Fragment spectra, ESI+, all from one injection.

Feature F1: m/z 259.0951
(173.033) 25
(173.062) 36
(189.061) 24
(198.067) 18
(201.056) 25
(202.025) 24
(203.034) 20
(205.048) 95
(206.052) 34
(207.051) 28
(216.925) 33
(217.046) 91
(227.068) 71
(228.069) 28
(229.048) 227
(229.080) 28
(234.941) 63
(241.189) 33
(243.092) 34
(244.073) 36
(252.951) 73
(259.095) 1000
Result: Tentative composition C15H15O4+. Possibly formed in the source. (p = 0.86). RT = 4.3 min.
Fragment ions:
203.034: C11H7O4+
205.048: C11H9O4+
217.046: C12H9O4+
227.068: C14H11O3+
229.048: C13H9O4+
259.095: C15H15O4+ precursor

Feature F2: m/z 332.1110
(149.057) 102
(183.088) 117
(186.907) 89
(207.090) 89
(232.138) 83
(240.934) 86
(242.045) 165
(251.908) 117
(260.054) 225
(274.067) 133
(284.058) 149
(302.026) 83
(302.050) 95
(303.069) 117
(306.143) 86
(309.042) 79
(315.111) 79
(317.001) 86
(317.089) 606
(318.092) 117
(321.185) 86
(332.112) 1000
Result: Ion formula C17H18NO6+; adduct and structure open. A better scan would help confirm this. RT = 4.4 min

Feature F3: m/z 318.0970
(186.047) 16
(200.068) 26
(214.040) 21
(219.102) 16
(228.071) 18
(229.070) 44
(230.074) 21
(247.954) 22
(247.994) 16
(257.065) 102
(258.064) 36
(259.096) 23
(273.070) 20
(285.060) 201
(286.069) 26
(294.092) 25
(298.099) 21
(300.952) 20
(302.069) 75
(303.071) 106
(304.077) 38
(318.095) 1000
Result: Tentative composition C16H16NO6+. (p = 0.59). RT = 4.4 min.
Fragment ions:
200.068: C12H10NO2+
219.102: C13H15O3+
229.070: C10H13O6+
259.096: C15H15O4+
286.069: C15H12NO5+
318.095: C16H16NO6+ precursor

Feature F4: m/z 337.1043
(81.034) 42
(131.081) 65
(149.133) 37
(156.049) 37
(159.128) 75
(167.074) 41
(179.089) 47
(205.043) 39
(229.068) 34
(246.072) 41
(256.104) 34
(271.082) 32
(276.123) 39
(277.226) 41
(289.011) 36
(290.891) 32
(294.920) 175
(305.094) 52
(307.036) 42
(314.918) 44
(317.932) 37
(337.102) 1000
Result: Tentative composition C18H18NaO5+. Another ion of the same compound would help confirm this. RT = 4.4 min

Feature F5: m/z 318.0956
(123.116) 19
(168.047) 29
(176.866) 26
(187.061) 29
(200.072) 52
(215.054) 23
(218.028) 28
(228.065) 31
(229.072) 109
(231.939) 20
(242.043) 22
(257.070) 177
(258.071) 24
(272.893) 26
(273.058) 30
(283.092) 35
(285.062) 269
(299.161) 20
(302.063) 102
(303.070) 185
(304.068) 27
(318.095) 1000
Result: Likely formula C16H15NO6 ([M+H]+, ion C16H16NO6+). (p = 0.83). RT = 4.4 min.
Fragment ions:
187.061: C8H11O5+
215.054: C9H11O6+
228.065: C13H10NO3+
242.043: C13H8NO4+
302.063: C15H12NO6+
318.095: C16H16NO6+ precursor
Structure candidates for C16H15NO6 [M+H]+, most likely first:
COc1ccc2c(=O)c3c(O)cc(OC)c(O)c3n(C)c2c1O 0.21
1,3,6-trihydroxy-2,5-dimethoxy-10-methylacridin-9-one, COc1c(O)cc2c(c1O)c(=O)c1ccc(O)c(OC)c1n2C 0.06
1,5,6-trihydroxy-2,3-dimethoxy-10-methylacridin-9-one, COc1cc2c(c(O)c1OC)c(=O)c1ccc(O)c(O)c1n2C 0.04
not listed 0.69

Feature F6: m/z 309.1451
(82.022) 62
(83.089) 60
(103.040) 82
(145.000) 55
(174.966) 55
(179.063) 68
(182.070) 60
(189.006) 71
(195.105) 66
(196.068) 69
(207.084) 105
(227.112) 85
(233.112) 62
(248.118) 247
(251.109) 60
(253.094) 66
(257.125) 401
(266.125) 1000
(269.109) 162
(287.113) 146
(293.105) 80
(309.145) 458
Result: Ranked ion formulas (unconfirmed): C15H21N2O5+ (49% of fragment height). RT = 4.4 min

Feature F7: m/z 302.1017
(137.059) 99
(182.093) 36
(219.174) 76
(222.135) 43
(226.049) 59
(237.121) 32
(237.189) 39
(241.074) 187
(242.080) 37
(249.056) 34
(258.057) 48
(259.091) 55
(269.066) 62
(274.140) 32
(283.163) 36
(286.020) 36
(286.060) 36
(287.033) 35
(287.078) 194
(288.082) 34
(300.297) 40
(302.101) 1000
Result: Tentative composition C16H16NO5+. RT = 4.4 min

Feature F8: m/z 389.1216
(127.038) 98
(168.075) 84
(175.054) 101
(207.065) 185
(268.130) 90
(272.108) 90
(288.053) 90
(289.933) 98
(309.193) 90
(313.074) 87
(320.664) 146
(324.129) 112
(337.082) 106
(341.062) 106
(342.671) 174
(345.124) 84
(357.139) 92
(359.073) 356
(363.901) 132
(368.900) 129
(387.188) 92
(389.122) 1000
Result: Ion formula C20H21O8+; adduct and structure open. A better scan would help confirm this. RT = 4.5 min

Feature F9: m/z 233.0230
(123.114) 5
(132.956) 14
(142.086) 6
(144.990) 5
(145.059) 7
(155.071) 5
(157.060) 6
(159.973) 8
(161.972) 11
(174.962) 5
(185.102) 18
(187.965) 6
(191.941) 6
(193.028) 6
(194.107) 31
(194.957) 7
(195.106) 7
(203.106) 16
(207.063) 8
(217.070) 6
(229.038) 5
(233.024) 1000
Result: Ion formula C9H11Cl2N2O+; adduct and structure open. A better scan would help confirm this. RT = 4.5 min

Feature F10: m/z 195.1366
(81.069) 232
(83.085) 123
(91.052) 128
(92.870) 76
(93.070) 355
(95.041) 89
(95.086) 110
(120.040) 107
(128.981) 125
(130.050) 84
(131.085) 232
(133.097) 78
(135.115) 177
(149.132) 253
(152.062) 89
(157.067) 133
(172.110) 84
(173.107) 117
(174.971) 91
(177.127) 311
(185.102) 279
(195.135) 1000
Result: Tentative composition C12H19O2+. RT = 4.5 min

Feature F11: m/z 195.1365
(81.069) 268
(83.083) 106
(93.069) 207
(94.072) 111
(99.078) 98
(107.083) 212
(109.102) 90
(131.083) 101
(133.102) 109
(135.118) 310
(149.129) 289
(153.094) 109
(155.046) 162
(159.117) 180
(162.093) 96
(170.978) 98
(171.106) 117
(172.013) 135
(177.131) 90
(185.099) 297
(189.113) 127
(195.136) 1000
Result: Ion formula C12H19O2+; adduct and structure open. A better scan would help confirm this. RT = 4.5 min

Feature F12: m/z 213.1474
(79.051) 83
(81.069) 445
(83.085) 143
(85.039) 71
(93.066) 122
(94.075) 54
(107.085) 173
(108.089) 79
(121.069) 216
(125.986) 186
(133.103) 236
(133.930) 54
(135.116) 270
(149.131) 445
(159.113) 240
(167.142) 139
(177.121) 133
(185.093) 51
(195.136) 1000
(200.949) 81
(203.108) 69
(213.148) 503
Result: Tentative composition C12H21O3+. A better scan would help confirm this. (p = 0.89). RT = 4.5 min.
Fragment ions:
81.069: C6H9+
83.085: C6H11+
107.085: C8H11+
135.116: C10H15+
149.131: C11H17+
167.142: C11H19O+
195.136: C12H19O2+
213.148: C12H21O3+ precursor
Structure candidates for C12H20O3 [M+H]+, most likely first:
5-(6-Methyl-6-hydroxyheptyl)furan-2(5H)-one, CC(C)(O)CCCCCC1C=CC(=O)O1 0.14
not listed 0.86

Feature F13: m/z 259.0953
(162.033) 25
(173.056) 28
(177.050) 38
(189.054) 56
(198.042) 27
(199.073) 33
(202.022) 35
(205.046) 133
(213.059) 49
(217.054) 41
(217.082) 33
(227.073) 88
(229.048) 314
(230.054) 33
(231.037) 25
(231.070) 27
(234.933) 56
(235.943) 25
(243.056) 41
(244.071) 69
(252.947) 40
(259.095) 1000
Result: Ion formula C15H15O4+; adduct and structure open. A better scan would help confirm this. RT = 4.5 min

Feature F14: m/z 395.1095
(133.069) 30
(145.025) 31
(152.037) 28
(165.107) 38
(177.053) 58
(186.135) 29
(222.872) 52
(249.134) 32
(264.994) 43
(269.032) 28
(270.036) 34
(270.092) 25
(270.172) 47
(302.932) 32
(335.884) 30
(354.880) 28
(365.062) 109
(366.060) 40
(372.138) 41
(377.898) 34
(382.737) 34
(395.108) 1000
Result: Tentative composition C20H20NaO7+. A better scan would help confirm this. RT = 4.5 min

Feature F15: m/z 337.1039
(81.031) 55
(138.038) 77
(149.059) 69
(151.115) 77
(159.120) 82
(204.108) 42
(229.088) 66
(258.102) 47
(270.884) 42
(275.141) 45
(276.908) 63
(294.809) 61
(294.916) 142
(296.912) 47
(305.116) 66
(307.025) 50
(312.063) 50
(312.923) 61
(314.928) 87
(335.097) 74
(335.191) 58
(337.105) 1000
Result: Tentative composition C18H18NaO5+. Another ion of the same compound would help confirm this. RT = 4.6 min

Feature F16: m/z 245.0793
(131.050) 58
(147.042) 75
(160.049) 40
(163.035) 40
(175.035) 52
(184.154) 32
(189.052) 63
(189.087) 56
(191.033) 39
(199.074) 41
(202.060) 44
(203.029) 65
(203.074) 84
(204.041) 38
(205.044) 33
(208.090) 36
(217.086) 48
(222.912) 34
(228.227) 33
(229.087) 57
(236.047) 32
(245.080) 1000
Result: Ion formula C14H13O4+; adduct and structure open. A better scan would help confirm this. RT = 4.6 min

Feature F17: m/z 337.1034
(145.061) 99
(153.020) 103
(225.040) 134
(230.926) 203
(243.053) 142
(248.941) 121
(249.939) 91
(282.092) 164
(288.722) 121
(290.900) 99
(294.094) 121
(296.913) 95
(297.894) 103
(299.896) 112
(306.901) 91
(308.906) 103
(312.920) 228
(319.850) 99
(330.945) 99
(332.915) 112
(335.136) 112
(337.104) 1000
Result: Ion formula C18H18NaO5+; adduct and structure open. Another ion of the same compound would help confirm this. Much of the strong signal is not assigned to this ion. RT = 4.6 min

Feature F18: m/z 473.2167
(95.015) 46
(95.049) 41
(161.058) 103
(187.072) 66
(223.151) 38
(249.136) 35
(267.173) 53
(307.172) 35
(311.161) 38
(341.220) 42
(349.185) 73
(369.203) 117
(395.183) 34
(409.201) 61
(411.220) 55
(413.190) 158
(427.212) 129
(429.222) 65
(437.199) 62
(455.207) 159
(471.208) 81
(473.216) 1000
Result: Tentative composition C26H33O8+. (p = 0.87). RT = 4.7 min.
Fragment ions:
95.049: C6H7O+
161.058: C10H9O2+
187.072: C12H11O2+
223.151: C10H23O5+
267.173: C19H23O+
307.172: C14H27O7+
311.161: C20H23O3+
369.203: C23H29O4+
395.183: C24H27O5+
409.201: C25H29O5+
413.190: C24H29O6+
427.212: C25H31O6+
429.222: C25H33O6+
455.207: C26H31O7+
473.216: C26H33O8+ precursor
Structure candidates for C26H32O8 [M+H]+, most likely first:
CC1(C)OC2CC(=O)OCC23C1CC(O)C1(C)C3CCC2(C)C(c3ccoc3)OC(=O)C3OC321 0.14
not listed 0.86

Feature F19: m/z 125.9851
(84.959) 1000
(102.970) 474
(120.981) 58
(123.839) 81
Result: Probably not a sample metabolite as such: calcium adduct ion, CaC3H4NO2+. (p = 0.89). RT = 4.7 min

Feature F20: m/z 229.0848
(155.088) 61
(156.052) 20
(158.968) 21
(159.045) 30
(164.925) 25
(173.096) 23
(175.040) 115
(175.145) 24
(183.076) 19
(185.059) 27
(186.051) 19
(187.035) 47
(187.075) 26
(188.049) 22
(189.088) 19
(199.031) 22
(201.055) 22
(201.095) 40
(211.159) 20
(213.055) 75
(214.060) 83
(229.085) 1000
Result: Tentative composition C14H13O3+. RT = 4.8 min

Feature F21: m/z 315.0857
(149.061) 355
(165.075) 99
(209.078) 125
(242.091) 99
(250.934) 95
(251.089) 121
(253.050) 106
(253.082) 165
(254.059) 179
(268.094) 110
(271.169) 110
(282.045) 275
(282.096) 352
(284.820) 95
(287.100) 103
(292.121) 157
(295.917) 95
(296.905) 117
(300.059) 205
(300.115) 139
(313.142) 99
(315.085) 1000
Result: Tentative composition C17H15O6+. RT = 4.8 min

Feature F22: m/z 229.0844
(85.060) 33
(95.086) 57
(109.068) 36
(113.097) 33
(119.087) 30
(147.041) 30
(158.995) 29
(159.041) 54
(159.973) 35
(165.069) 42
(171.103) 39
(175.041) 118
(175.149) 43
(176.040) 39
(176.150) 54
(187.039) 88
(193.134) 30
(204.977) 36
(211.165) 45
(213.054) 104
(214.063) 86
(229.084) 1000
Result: Ion formula C14H13O3+; adduct and structure open. A better scan would help confirm this. RT = 4.8 min

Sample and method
Sample origin: Citrus sinensis
Instrument: maXis 4G
Preparation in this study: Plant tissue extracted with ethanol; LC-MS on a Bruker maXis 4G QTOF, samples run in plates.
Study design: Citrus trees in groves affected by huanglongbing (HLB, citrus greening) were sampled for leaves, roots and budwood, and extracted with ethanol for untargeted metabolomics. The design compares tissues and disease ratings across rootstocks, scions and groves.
Strain: Valencia
Material: Roots
Genotype: rootstock: Swingle
Hlb disease rating: 3
Project: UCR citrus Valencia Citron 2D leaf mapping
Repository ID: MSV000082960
